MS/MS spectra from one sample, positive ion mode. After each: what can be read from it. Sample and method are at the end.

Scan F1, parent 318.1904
123.080 445 C8H11O+
127.075 293 C7H11O2+
133.086 337 C6H13O3+
149.023 337 C8H5O3+
150.027 286
167.107 367 C10H15O2+
178.086 346
213.112 667 C11H17O4+
256.068 335
301.164 999 C15H25O6+
Result: Likely formula C15H24O6 ([M+NH4]+, ion C15H28NO6+). Retention time: 3.7 min.

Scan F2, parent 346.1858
113.060 999 C6H9O2+
114.063 188
121.101 129 C9H13+
127.075 179 C7H11O2+
139.112 122 C9H15O+
155.070 387 C8H11O3+
171.101 161 C9H15O3+
172.105 179
310.191 188
328.202 774
Result: Likely formula C16H24O7 ([M+NH4]+, ion C16H28NO7+). A better scan would help confirm this. Retention time: 3.8 min.

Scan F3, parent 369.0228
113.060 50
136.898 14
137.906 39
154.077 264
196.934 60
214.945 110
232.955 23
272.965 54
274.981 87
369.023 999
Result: Reads as inorganic or metal-containing ion. Retention time: 3.9 min.

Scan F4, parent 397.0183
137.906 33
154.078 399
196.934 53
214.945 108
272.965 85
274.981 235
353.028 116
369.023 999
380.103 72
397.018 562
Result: Losses from the precursor: CO to 369.023, CO2 to 353.028. Candidate ion formulas, none certain: C16H15BrFN2O4+, score 0.08. Retention time: 3.9 min.

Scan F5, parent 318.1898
113.060 999 C6H9O2+
150.055 59 C8H8NO2+
178.086 290
Result: Ion formula probably C15H28NO6+. A better scan would help confirm this. Retention time: 3.9 min.

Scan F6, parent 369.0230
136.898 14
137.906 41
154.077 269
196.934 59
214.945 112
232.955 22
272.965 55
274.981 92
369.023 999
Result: Reads as inorganic or metal-containing ion. Retention time: 4.0 min.

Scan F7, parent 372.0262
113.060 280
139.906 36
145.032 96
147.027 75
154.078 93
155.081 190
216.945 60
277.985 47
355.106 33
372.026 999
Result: Reads as inorganic or metal-containing ion. A better scan would help confirm this. Retention time: 4.0 min.

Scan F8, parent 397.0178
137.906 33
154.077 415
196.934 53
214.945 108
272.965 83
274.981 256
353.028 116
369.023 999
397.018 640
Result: Losses from the precursor: CO to 369.023, CO2 to 353.028. Candidate ion formulas, none certain: C19H14BrN2O3+, score 0.14. Retention time: 4.0 min.

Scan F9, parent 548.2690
89.060 70 C4H9O2+
113.060 482 C6H9O2+
114.067 63
133.086 72 C6H13O3+
135.080 127 C9H11O+
179.106 70 C11H15O2+
209.117 109 C12H17O3+
225.076 999 C11H13O5+
313.128 167 C15H21O7+
357.154 65 C17H25O8+
Result: Ion formula probably C25H42NO12+. Retention time: 4.1 min.

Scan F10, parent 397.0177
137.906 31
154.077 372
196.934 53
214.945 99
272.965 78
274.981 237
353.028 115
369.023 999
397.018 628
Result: Losses from the precursor: CO to 369.023, CO2 to 353.028. Candidate ion formulas, none certain: C19H14BrN2O3+, score 0.32. Retention time: 4.1 min.

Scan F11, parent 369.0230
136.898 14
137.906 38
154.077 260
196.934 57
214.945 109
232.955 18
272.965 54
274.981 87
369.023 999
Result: Reads as inorganic or metal-containing ion. Retention time: 4.2 min.

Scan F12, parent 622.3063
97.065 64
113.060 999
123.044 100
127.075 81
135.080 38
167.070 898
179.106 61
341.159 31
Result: Candidate ion formulas, none certain: C28H48NO14+, score 0.66. If right, neutral C28H44O14, [M+NH4]+. Assuming C28H48NO14+: fragment formulas: 179.106 C11H15O2+, 167.070 C9H11O3+, 127.075 C7H11O2+, 123.044 C7H7O2+, 113.060 C6H9O2+, 97.065 C6H9O+. Retention time: 4.2 min.

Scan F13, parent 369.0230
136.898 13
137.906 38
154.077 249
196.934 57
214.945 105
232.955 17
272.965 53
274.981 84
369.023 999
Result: Reads as inorganic or metal-containing ion. Retention time: 4.3 min.

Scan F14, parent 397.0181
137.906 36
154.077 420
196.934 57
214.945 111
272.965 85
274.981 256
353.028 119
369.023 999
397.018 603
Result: Losses from the precursor: CO to 369.023, CO2 to 353.028. Candidate ion formulas, none certain: C16H15BrFN2O4+, score 0.09. Retention time: 4.3 min.

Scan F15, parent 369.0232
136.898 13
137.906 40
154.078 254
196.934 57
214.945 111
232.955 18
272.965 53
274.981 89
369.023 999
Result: Reads as inorganic or metal-containing ion. Retention time: 4.4 min.

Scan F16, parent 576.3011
113.059 999 C6H9O2+
135.080 175 C9H11O+
163.075 163 C10H11O2+
179.106 66 C11H15O2+
207.101 68 C12H15O3+
225.112 590 C12H17O4+
253.107 555 C13H17O5+
313.164 113 C16H25O6+
341.159 161 C17H25O7+
385.185 74 C19H29O8+
Result: Likely formula C27H42O12 ([M+NH4]+, ion C27H46NO12+). Retention time: 4.4 min.

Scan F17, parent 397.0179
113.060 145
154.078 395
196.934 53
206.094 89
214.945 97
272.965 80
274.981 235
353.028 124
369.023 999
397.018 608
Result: Losses from the precursor: CO to 369.023, CO2 to 353.028. Small ions: 113.060 C6H9O2+. Candidate ion formulas, none certain: C16H15BrFN2O4+, score 0.08. Retention time: 4.4 min.

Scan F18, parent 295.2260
81.070 321 C6H9+
93.070 252 C7H9+
95.085 306 C7H11+
109.101 328 C8H13+
121.101 285 C9H13+
133.065 999 C9H9O+
144.044 439
151.112 212 C10H15O+
277.216 886 C18H29O2+
295.226 784 C18H31O3+ precursor
Result: Likely formula C18H30O3 ([M+H]+, ion C18H31O3+). Retention time: 4.4 min.

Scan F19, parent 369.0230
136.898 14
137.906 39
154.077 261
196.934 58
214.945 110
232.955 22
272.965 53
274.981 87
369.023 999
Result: Reads as inorganic or metal-containing ion. Retention time: 4.5 min.

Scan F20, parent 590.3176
113.059 284 C6H9O2+
121.101 122 C9H13+
133.086 73 C6H13O3+
149.096 199 C10H13O+
177.091 106 C11H13O2+
193.122 57 C12H17O2+
239.127 602 C13H19O4+
267.122 999 C14H19O5+
299.184 63 C16H27O5+
355.174 161 C18H27O7+
Result: Likely formula C28H44O12 ([M+NH4]+, ion C28H48NO12+). Retention time: 4.5 min.

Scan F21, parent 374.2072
95.049 999 C6H7O+
98.096 31
126.091 141 C7H12NO+
129.054 42 C6H9O3+
135.080 514 C9H11O+
143.118 272 C7H15N2O+
169.097 51 C8H13N2O2+
263.138 386 C14H19N2O3+
283.132 111 C18H19O3+
Result: Ion formula probably C20H28N3O4+. This ion alone may not settle the call. Retention time: 4.5 min.

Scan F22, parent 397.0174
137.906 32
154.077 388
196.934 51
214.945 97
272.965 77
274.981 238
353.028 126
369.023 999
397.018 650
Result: Losses from the precursor: CO to 369.023, CO2 to 353.028. Candidate ion formulas, none certain: C19H14BrN2O3+, score 0.32. Retention time: 4.6 min.

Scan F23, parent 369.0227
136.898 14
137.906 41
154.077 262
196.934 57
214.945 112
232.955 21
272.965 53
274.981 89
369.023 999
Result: Reads as inorganic or metal-containing ion. Retention time: 4.6 min.

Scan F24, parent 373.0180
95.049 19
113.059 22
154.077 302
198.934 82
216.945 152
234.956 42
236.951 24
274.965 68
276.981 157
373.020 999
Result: Reads as inorganic or metal-containing ion. Retention time: 4.6 min.

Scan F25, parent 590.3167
89.060 194 C4H9O2+
109.065 91 C7H9O+
113.059 762 C6H9O2+
133.086 242 C6H13O3+
149.096 161 C10H13O+
177.091 469 C11H13O2+
239.127 537 C13H19O4+
267.122 999 C14H19O5+
327.179 186 C17H27O6+
355.174 315 C18H27O7+
Result: Likely formula C28H44O12 ([M+NH4]+, ion C28H48NO12+). Retention time: 4.6 min.

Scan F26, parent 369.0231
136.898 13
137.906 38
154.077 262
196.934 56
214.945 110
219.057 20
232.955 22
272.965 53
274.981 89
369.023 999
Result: Reads as inorganic or metal-containing ion. Retention time: 4.7 min.

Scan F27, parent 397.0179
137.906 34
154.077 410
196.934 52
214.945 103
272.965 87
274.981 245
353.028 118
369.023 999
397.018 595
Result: Losses from the precursor: CO to 369.023, CO2 to 353.028. Candidate ion formulas, none certain: C16H15BrFN2O4+, score 0.09. Retention time: 4.7 min.

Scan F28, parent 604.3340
113.059 974 C6H9O2+
133.086 226 C6H13O3+
143.070 782 C7H11O3+
163.112 196 C11H15O+
173.096 208 C12H13O+
191.106 373 C12H15O2+
219.101 515 C13H15O3+
253.143 432 C14H21O4+
281.138 999 C15H21O5+
369.190 244 C19H29O7+
Result: Ion formula probably C29H50NO12+. Retention time: 4.7 min.

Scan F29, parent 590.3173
89.060 52 C4H9O2+
113.059 999 C6H9O2+
133.086 50 C6H13O3+
135.080 84 C9H11O+
177.091 114 C11H13O2+
179.106 65 C11H15O2+
223.133 49 C13H19O3+
267.122 115 C14H19O5+
311.148 122 C16H23O6+
355.175 114 C18H27O7+
Result: Likely formula C28H44O12 ([M+NH4]+, ion C28H48NO12+). Retention time: 4.7 min.

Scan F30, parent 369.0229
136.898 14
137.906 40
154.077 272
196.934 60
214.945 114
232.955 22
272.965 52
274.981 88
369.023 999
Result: Reads as inorganic or metal-containing ion. Retention time: 4.8 min.

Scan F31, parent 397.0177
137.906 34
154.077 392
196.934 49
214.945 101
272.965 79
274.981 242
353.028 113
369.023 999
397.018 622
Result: Losses from the precursor: CO to 369.023, CO2 to 353.028. Candidate ion formulas, none certain: C19H14BrN2O3+, score 0.32. Retention time: 4.8 min.

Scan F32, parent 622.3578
113.059 999 C6H9O2+
135.080 161 C9H11O+
161.096 44 C11H13O+
179.106 50 C11H15O2+
223.132 170 C13H19O3+
Result: Ion formula probably C33H52NO10+. Retention time: 4.8 min.
Chance of each structure for C33H48O10 [M+NH4]+: C=C(C)C(=O)OCCOCCOCCOc1ccc(C(C)(C)c2ccc(OCCOCCOCCOCCO)cc2)cc1 (in silico), p=15%; other, p=85%

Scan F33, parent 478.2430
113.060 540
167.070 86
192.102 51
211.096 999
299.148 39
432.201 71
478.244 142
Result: Candidate ion formulas, none certain: C25H36NO8+, score 0.87. If right, neutral C25H32O8, [M+NH4]+. Assuming C25H36NO8+: main product ions: 432.201 C23H30NO7+, 211.096 C11H15O4+, 192.102 C11H14NO2+, 167.070 C9H11O3+, 113.060 C6H9O2+. Retention time: 4.8 min.

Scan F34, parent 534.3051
113.059 999 C6H9O2+
135.080 150 C9H11O+
179.106 293 C11H15O2+
Result: Likely formula C29H40O8 ([M+NH4]+, ion C29H44NO8+). Likely class: Benzene and substituted derivatives. Retention time: 4.8 min.
Chance of each structure for C29H40O8 [M+NH4]+: C=C(C)C(=O)OCCOCCOCCOCCOc1ccc(C(C)(C)c2ccc(OCCO)cc2)cc1 (in silico), p=14%; other, p=86%

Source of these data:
Organism or sample type: Homo sapiens
Mass spectrometer: Q Exactive
This injection: clinical group: no disease reported; extract: methanol-water (1:1); method: C18 reverse phase, ESI positive, Q Exactive; material: tooth powder
Dataset: phase2 1000 teeth
